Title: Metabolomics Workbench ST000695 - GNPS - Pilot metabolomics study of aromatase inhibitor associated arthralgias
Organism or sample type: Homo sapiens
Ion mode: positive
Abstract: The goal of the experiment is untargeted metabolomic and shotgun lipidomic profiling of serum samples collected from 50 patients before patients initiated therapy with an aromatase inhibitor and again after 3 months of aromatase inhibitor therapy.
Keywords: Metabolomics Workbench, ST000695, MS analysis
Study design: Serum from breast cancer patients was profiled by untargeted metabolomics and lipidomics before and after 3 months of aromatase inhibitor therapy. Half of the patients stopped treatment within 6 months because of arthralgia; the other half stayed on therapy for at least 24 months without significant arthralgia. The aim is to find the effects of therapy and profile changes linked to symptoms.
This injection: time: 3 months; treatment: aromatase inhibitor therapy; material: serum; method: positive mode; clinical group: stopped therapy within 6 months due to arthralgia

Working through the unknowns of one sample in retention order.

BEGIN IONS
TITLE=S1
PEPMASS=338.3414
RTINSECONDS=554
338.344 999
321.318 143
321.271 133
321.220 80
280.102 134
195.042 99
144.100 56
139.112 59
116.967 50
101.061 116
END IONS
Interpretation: Tentative composition C22H44NO+.

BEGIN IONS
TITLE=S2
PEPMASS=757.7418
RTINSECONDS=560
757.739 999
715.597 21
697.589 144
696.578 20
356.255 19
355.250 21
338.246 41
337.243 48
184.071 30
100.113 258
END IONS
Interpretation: By mass alone: 100.113 C6H14N+.

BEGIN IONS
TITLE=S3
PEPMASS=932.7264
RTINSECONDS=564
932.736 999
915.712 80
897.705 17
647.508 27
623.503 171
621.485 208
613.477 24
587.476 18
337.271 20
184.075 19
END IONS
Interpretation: Tentative composition C59H98NO7+.
Assigned peaks: 184.075 C12H10NO+; 621.485 C41H65O4+; 623.503 C41H67O4+; 647.508 C43H67O4+; 897.705 C59H93O6+ (loss of H2O + NH3); 915.712 C59H95O7+ (loss of NH3); 932.736 precursor

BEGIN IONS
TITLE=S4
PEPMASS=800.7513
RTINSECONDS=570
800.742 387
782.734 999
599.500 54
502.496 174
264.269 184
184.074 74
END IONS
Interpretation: Ion C52H98NO4+, likely [M+H]+ of C52H97NO4; structure open.
Candidates for C52H97NO4 [M+H]+, with the chance of each: CCCCCC=CCC=CCCCCCCCC(=O)OCC(NC(=O)CCCCCCCCCCCCCCC)C(O)C=CCCCCCCCCCCCCC (in silico): 0.17; none of these: 0.83
Assigned peaks: 264.269 C18H34N+; 502.496 C34H64NO+; 782.734 C52H96NO3+ (loss of H2O)

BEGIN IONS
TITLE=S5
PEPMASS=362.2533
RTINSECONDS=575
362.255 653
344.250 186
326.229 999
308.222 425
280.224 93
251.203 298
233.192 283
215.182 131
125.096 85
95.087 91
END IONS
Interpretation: Ion C18H36NO6+, likely [M+H]+ of C18H35NO6; structure open.

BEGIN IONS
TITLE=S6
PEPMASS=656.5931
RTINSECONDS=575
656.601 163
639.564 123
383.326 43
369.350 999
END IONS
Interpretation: Ion C43H78NO3+, likely [M+NH4]+ of C43H74O3; structure open.
Assigned peaks: 369.350 C27H45+; 656.601 precursor

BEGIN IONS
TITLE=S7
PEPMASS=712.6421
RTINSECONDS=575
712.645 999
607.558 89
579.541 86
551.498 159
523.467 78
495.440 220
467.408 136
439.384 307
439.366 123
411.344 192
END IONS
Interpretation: Composition C43H86NO6+; not identified further. A better scan would help confirm this.

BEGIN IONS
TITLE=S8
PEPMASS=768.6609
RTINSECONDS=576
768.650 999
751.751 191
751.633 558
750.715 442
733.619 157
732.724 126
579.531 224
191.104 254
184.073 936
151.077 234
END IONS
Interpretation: Not annotated.

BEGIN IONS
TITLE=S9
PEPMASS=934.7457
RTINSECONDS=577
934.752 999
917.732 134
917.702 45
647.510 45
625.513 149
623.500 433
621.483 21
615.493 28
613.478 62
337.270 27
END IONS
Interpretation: Tentative composition C59H100NO7+.
Assigned peaks: 623.500 C41H67O4+; 647.510 C43H67O4+; 917.732 C59H97O7+ (loss of NH3); 934.752 precursor

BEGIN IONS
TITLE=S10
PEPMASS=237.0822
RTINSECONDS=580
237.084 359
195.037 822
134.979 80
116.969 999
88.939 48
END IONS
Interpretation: Likely calcium adduct ion: CaC8H21O3S+.

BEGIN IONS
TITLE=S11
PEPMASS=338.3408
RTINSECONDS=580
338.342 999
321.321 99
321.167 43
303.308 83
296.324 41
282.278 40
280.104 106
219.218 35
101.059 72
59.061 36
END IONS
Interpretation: Composition C22H44NO+; not identified further. A better scan would help confirm this.

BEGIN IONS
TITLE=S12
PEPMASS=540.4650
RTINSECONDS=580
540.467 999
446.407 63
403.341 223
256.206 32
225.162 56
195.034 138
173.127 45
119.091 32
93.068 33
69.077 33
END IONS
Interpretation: No confident match or formula.

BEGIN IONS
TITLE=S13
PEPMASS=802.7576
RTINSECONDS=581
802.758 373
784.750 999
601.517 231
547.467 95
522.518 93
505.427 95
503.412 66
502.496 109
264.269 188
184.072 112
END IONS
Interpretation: Tentatively CCCCCCCCC=CCCCCCCCC(=O)OCC(NC(=O)CCCCCCCCCCCCCCC)C(O)C=CCCCCCCCCCCCCC or a related isomer (C52H99NO4, [M+H]+).
Candidates for C52H99NO4 [M+H]+, with the chance of each: CCCCCCCCC=CCCCCCCCC(=O)OCC(NC(=O)CCCCCCCCCCCCCCC)C(O)C=CCCCCCCCCCCCCC: 0.51; CCCCCCCCC=CCCCCCCCC(=O)NC(COC(=O)CCCCCCCCCCCCCCC)C(O)C=CCCCCCCCCCCCCC: 0.16; none of these: 0.33
Assigned peaks: 264.269 C18H34N+; 502.496 C34H64NO+; 505.427 C32H57O4+; 784.750 C52H98NO3+ (loss of H2O); 802.758 precursor

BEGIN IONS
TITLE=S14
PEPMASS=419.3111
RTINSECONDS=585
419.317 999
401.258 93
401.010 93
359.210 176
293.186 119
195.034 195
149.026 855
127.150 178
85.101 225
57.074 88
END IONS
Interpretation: Composition C26H43O4+; not identified further. A better scan would help confirm this.

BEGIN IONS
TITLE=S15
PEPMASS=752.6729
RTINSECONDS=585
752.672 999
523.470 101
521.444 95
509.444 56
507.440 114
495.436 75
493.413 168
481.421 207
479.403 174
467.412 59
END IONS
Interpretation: Composition C46H90NO6+; not identified further. Likely class: Glycerolipids.
Assigned peaks: 467.412 C29H55O4+; 507.440 C32H59O4+; 523.470 C33H63O4+; 752.672 precursor

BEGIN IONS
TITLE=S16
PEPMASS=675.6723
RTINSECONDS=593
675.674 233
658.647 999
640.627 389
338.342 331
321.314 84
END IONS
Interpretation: Tentatively the lipid FA 22:1 amide (C22H43NO, [2M+H]+). This ion alone may not settle the call.
Assigned peaks: 321.314 C22H41O+; 338.342 C22H44NO+; 658.647 C44H84NO2+ (loss of NH3); 675.674 precursor

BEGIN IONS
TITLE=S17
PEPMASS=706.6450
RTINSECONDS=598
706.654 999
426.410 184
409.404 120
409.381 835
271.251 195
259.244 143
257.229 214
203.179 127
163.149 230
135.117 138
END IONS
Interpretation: Tentative composition C48H84NO2+.
Assigned peaks: 135.117 C10H15+; 163.149 C12H19+; 203.179 C15H23+; 257.229 C19H29+; 259.244 C19H31+; 409.381 C30H49+; 409.404 C27H53O2+; 426.410 C30H52N+; 706.654 precursor

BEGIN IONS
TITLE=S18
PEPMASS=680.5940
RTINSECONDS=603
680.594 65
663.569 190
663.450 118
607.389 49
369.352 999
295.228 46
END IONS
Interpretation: Tentatively CCCc1oc(CCCCCCCCC(=O)OC2CCC3(C)C(=CCC4C3CCC3(C)C(C(C)CCCC(C)C)CCC43)C2)c(C)c1C or a related isomer (C45H74O3, [M+NH4]+).
Assigned peaks: 295.228 C18H31O3+; 369.352 C27H45+; 663.569 C45H75O3+ (loss of NH3); 680.594 precursor

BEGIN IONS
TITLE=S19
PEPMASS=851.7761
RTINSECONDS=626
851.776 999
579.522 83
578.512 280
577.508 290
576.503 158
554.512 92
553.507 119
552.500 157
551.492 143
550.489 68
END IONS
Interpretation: Tentative composition C52H103N2O6+. This ion alone may not settle the call.
Assigned peaks: 550.489 C34H64NO4+; 552.500 C34H66NO4+; 554.512 C34H68NO4+; 578.512 C36H68NO4+; 851.776 precursor

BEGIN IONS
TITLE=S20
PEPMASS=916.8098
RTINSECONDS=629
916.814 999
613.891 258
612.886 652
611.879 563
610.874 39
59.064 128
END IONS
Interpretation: Tentative composition C58H108NO6+. The selected precursor is its M+2 isotope peak.

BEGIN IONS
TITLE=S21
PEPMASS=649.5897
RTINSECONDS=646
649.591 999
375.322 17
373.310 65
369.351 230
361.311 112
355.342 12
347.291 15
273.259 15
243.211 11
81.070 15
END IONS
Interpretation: Tentatively the lipid CE 18:2 (C45H76O2, [M+H]+).
Assigned peaks: 81.070 C6H9+; 243.211 C18H27+; 273.259 C20H33+; 361.311 C24H41O2+; 369.351 C27H45+; 373.310 C25H41O2+; 649.591 precursor

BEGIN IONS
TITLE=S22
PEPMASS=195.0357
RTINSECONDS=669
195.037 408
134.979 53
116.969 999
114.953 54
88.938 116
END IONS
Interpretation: Likely inorganic or metal-containing ion.

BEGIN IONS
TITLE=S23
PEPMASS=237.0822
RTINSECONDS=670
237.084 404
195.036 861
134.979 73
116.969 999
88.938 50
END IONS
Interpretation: Likely calcium adduct ion: CaC8H21O3S+.

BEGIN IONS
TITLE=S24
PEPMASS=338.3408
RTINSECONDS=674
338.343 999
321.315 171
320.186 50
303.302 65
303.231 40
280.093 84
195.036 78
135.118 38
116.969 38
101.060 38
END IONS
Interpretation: Likely the lipid FA 22:1 amide (C22H43NO, [M+H]+).

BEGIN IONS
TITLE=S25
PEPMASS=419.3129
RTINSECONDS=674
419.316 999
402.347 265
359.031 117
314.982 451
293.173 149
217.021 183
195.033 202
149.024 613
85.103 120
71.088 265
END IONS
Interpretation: [M+H]+ of C26H42O4; probably Diisononyl phthalate, CC(C)CCCCCCOC(=O)c1ccccc1C(=O)OCCCCCCC(C)C or a near isomer.

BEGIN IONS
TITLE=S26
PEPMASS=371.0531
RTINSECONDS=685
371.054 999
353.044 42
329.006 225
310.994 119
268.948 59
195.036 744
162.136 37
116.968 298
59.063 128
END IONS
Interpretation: Likely metal adduct ion.

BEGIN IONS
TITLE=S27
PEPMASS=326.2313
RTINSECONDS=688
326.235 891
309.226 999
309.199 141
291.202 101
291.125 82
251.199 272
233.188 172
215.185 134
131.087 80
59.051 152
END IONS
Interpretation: Composition C18H32NO4+; not identified further. A better scan would help confirm this.

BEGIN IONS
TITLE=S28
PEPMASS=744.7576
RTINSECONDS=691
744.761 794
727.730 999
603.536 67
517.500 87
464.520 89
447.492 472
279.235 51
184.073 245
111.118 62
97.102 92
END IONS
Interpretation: Ion C50H98NO2+, likely [M+NH4]+ of C50H94O2; structure open.
Candidates for C50H94O2 [M+NH4]+, with the chance of each: dotriacontyl (9Z,12Z,15Z)-octadeca-9,12,15-trienoate, CCC=CCC=CCC=CCCCCCCCC(=O)OCCCCCCCCCCCCCCCCCCCCCCCCCCCCCCCC: 0.28; CCC=CCC=CCC=CCCCCCCCC(=O)OCCCCCCCCCCCCCCCCCCCCCCCCCCCCC(C)CC: 0.08; CCC=CCC=CCC=CCCCCCCCC(=O)OCCCCCCCCCCCCCCCCCCCCCCCCCCCCCC(C)C: 0.07; none of these: 0.57
Assigned peaks: 97.102 C7H13+; 111.118 C8H15+; 279.235 C18H31O2+; 447.492 C32H63+; 464.520 C32H66N+; 517.500 C35H65O2+; 727.730 C50H95O2+ (loss of NH3); 744.761 precursor

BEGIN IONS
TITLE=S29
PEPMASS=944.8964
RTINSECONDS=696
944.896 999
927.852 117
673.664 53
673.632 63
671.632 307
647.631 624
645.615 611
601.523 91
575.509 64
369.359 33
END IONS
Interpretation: Tentative composition C61H118NO5+.
Assigned peaks: 575.509 C37H67O4+; 645.615 C43H81O3+; 647.631 C43H83O3+; 671.632 C45H83O3+; 944.896 precursor

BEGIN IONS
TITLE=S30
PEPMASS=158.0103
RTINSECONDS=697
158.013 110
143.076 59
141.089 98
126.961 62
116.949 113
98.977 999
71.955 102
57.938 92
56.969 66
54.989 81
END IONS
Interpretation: Likely inorganic or metal-containing ion.
